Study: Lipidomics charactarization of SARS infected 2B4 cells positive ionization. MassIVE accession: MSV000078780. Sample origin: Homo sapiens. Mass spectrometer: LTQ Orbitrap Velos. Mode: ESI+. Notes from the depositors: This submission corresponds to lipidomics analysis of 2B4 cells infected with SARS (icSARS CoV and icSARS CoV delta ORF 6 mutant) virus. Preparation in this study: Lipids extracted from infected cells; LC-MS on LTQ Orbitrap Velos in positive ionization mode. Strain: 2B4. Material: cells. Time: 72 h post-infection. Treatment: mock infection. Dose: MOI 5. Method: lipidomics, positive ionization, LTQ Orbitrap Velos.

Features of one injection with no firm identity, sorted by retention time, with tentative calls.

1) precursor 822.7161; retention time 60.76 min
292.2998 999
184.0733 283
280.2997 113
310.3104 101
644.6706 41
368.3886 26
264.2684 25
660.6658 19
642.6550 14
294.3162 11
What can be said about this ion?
Tentatively the lipid HexCer 44:1;O2 (C50H97NO8, [M+H-H2O]+).

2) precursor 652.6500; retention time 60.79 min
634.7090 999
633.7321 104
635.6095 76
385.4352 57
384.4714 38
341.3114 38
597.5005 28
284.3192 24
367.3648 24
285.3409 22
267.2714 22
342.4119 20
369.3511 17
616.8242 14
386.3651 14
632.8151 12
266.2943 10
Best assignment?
Tentative composition C42H84NO3+. The selected precursor is its M+2 isotope peak.

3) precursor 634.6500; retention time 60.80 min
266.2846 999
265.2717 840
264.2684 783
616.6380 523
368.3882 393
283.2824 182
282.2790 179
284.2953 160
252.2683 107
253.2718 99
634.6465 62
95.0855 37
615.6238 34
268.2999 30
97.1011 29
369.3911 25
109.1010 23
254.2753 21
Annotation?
Tentative composition C42H84NO2+.
